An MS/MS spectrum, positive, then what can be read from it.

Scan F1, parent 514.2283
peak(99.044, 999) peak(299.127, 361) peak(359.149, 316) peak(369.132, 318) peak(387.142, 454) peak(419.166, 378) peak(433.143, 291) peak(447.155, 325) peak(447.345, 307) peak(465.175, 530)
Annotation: Fragments with one fitting formula: 99.044 C5H7O2+. Elutes at 7.6 min.

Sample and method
Organism listed for the study: Coral reef
Setting: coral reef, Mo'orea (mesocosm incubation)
Material: seawater exudate (dissolved organic matter)
Dataset: IIN - Coral Reef Metabolites Moorea
